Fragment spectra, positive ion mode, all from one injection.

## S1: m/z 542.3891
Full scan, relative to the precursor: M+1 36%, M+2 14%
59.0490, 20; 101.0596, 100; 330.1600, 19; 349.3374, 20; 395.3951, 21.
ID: Formula candidates: C26H56NO10+, score 0.20. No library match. Observed at 0.8 min. Energy setting: 50.

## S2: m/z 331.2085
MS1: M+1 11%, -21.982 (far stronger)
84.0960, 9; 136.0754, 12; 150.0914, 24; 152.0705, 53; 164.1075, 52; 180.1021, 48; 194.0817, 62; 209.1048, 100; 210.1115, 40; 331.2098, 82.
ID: Formula: undetermined. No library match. Observed at 0.9 min. Energy setting: 50.

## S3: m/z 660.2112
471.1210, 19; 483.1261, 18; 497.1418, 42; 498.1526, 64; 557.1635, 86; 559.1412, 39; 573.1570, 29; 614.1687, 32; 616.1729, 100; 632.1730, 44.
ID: Formula: undetermined. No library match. The spectrum may be mixed. Observed at 1.6 min. Energy setting: 50.

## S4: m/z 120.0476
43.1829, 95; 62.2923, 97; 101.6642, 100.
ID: Ion formula C4H10NOS+; adduct and structure open. Another ion of the same compound would help confirm this. Some main peaks are unassigned, so the spectrum may be mixed. Observed at 1.7 min. Energy setting: 50.

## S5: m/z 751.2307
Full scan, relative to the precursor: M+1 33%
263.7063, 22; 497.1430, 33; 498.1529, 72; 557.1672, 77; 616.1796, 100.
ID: Formula candidates: C30H44N2O18P+, score 0.13. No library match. Observed at 2.3 min. Energy setting: 50.

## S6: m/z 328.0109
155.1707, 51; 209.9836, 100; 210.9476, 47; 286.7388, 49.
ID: Reads as inorganic or metal-containing ion. Observed at 2.7 min. Energy setting: 50.

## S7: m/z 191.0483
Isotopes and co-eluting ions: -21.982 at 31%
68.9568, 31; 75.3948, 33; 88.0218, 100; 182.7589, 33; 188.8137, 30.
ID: Tentative composition C6H11N2O3S+. Some main peaks are unassigned, so the spectrum may be mixed. Observed at 3.1 min. Energy setting: 50.

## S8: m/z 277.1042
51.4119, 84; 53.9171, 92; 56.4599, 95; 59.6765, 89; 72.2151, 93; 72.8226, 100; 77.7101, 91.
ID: Tentative composition C10H22KO6+. Another ion of the same compound would help confirm this. Some main peaks are unassigned, so the spectrum may be mixed. Observed at 3.8 min. Energy setting: 50.

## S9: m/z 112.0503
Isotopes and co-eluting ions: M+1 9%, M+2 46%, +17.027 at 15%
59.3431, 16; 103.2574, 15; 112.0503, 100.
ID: Ion formula C4H6N3O+; adduct and structure open. This scan alone may not settle the call. Observed at 4.5 min. Energy setting: 50.

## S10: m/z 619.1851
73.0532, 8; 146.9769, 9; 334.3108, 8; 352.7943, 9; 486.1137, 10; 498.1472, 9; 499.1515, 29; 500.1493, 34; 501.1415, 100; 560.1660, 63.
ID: Formula: undetermined. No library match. The spectrum may be mixed. Observed at 4.7 min. Energy setting: 50.

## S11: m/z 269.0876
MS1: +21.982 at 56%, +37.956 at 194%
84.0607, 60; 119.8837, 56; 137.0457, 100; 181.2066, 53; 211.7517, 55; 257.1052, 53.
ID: Tentative composition C10H13N4O5+. Some main peaks are unassigned, so the spectrum may be mixed. Observed at 5.3 min. Energy setting: 50.

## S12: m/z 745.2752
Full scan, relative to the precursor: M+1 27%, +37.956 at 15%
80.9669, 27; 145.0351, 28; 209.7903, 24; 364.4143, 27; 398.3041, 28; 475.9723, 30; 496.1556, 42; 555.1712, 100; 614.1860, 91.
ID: Formula: undetermined. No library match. Observed at 5.7 min. Energy setting: 50.

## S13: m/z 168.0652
49.3234, 20; 139.6906, 20; 150.0548, 100 C8H8NO2+ loss of H2O.
ID: Likely formula C8H9NO3 ([M+H]+, ion C8H10NO3+). This scan alone may not settle the call. The spectrum may be mixed. Observed at 5.9 min. Energy setting: 50.
Chance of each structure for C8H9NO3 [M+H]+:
- 5-oxo-3,6,7,8-tetrahydropyrrolizine-2-carboxylic acid, O=C(O)C1=CC2CCC(=O)N2C1 (7%)
- 4,5,6,7-tetrahydrofuro[3,2-b]pyridine-3-carboxylic acid, O=C(O)c1coc2c1NCCC2 (3%)
- Pyridoxal, Cc1ncc(CO)c(C=O)c1O (3%)
- not listed (87%)

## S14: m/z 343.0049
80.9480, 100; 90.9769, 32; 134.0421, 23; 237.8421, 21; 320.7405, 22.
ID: Reads as inorganic or metal-containing ion. Observed at 8.4 min. Energy setting: 50.

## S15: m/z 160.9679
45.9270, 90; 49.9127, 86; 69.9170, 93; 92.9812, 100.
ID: Reads as inorganic or metal-containing ion. Observed at 8.5 min. Energy setting: 50.

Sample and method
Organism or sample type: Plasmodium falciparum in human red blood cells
Mass spectrometer: Thermo Orbitrap Exploris 240
This injection: dose: 41 µM; strain: PfD7-GFP; time: 12 h; material: red blood cells; health: infected; chromatography: HILIC; Atlantis Premier BEH Z-HILIC (100 x 2.1mm, 1.7um)
Data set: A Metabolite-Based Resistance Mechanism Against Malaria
